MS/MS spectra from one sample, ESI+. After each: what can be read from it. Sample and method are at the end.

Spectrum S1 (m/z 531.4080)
55.0187=343, 55.0547=247, 57.0706=2908 [C4H9+], 69.0705=520 [C5H9+], 71.0862=2812 [C5H11+], 73.0291=2678 [C3H5O2+], 77.0060=561 [C2H5OS+], 83.0861=283, 85.1016=1603 [C6H13+], 97.1012=623 [C7H13+], 99.1167=284, 105.0008=10000 [C3H5O2S+], 123.0110=419 [C3H7O3S+], 186.0866=329, 303.3379=411
Interpretation: Likely CCCCCCCCCCCCOC(=O)CCSCCC(=O)OCCCCCCC(O)CCCCC or a close isomer (C30H58O5S, [M+H]+). Likely class: Carboxylic acids and derivatives. Estimated probability 0.86. Elutes at 6.4 min.
Candidates for C30H58O5S [M+H]+, with the chance of each: Didodecyl 3,3'-sulphinylbispropionate, CCCCCCCCCCCCOC(=O)CC[S+]([O-])CCC(=O)OCCCCCCCCCCCC 30% | CCCCCCCCCCCCOC(=O)CCSCCC(=O)OCCCCCCC(O)CCCCC 5% | CCCCCCCCCCCCOC(=O)CCSCC(O)C(=O)OCCCCCCCCCCCC 4% | CC(C)CCCCCCCCCOC(=O)CC[S+]([O-])CCC(=O)OCCCCCCCCCC(C)C (in silico) 3% | CCCCCCCCCCCCOC(=O)CCSCCC(=O)OCCCCCCCCCCCCO (in silico) 3% | not listed 55%

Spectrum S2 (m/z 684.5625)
57.0706=3218 [C4H9+], 67.9741=406, 71.0861=2368 [C5H11+], 73.0652=1035 [C4H9O+], 74.0972=1978, 85.1018=1681 [C6H13+], 87.0446=565 [C4H7O2+], 89.0602=10000, 97.1015=797 [C7H13+], 117.0905=413 [C6H13O2+], 123.0688=411, 133.0862=3435, 177.1121=643, 299.7654=340, 303.3176=630, 562.7675=376, 575.6115=385
Interpretation: [M+NH4]+ of C36H74O10; a weak lead is CCCCCCCCCCCCCCCCCCOCCOCCOCCOCCOCCOCCOCCOCCOCCO or something close to it. Likely class: Organooxygen compounds. Estimated probability 0.60. Elutes at 6.1 min.
Candidates for C36H74O10 [M+NH4]+, with the chance of each: CCCCCCCCCCCCCCCCCCOCCOCCOCCOCCOCCOCCOCCOCCOCCO 60% | not listed 40%

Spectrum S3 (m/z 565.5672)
74.0968=260, 143.0605=247, 162.1812=210, 179.9824=227, 281.2959=1521 [C18H37N2+], 282.2794=10000 [C18H36NO+], 299.3047=1122, 303.3381=660, 309.3259=1727, 310.3105=9551 [C20H40NO+], 327.3365=1080, 356.9486=218, 545.1463=278
Interpretation: Likely N-[2-(hexadecanoylamino)ethyl]octadecanamide, CCCCCCCCCCCCCCCCCC(=O)NCCNC(=O)CCCCCCCCCCCCCCC or a close isomer (C36H72N2O2, [M+H]+). Likely class: Fatty Acyls. Estimated probability 0.73. Elutes at 6.3 min.
Candidates for C36H72N2O2 [M+H]+, with the chance of each: N-[2-(hexadecanoylamino)ethyl]octadecanamide, CCCCCCCCCCCCCCCCCC(=O)NCCNC(=O)CCCCCCCCCCCCCCC 73% | not listed 27%

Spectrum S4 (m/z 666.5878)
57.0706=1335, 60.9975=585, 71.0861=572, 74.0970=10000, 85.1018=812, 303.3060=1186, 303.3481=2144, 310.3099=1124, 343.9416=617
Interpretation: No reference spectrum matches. Formula: undetermined. Fragments with one fitting formula: 85.1018 C6H13+, 74.0970 C4H12N+, 71.0861 C5H11+. Elutes at 6.1 min.

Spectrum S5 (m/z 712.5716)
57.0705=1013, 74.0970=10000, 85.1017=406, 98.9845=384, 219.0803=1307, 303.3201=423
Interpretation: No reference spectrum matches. Formula: undetermined. Fragments with one fitting formula: 74.0970 C4H12N+, 57.0705 C4H9+. Elutes at 6.1 min.

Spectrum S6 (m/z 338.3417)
55.0549=3962 [C4H7+], 57.0706=7861 [C4H9+], 67.0549=2318 [C5H7+], 69.0705=10000 [C5H9+], 71.0861=5459 [C5H11+], 81.0704=5088 [C6H9+], 83.0861=9824 [C6H11+], 85.1017=2773 [C6H13+], 86.0606=1704 [C4H8NO+], 93.0703=2156 [C7H9+], 95.0860=5645 [C7H11+], 97.0653=2678 [C6H9O+], 97.1016=9253 [C7H13+], 100.0761=3044 [C5H10NO+], 107.0858=2578 [C8H11+], 109.1015=3589 [C8H13+], 111.0807=2563 [C7H11O+], 111.1171=4229 [C8H15+], 114.0916=3257 [C6H12NO+], 121.1014=3401 [C9H13+], 123.1172=1703 [C9H15+], 125.0963=1875 [C8H13O+], 128.1071=1837 [C7H14NO+], 135.1169=3628 [C10H15+], 149.1327=2742 [C11H17+], 303.3049=2861 [C22H39+ (loss of H2O + NH3)], 321.3150=2103, 338.3416=6362 [precursor]
Interpretation: Likely formula C22H43NO ([M+H]+, ion C22H44NO+). Likely class: Fatty Acyls. Estimated probability 0.94. Elutes at 6.1 min.

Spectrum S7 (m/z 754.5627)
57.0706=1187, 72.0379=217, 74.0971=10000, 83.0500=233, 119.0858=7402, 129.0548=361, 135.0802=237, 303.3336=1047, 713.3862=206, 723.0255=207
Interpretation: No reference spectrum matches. Formula candidates: C46H76NO7+, score 0.33. Fragments with one fitting formula: 119.0858 C9H11+, 74.0971 C4H12N+. Elutes at 6.5 min.

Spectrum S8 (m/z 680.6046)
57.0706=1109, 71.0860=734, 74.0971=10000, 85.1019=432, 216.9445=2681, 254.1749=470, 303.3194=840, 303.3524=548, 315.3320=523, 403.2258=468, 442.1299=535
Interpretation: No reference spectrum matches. Formula: undetermined. Fragments with one fitting formula: 74.0971 C4H12N+, 71.0860 C5H11+. Elutes at 6.4 min.

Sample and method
Source: Staphylococcus
Acquired on: Q Exactive HF
Preparation in this study: Butanol extraction of culture supernatant; LC-MS/MS on Q Exactive HF.
Study: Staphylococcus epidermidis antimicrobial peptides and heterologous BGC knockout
Keywords: Antimicrobial Peptides, Non-targeted Metabolomics
Accession: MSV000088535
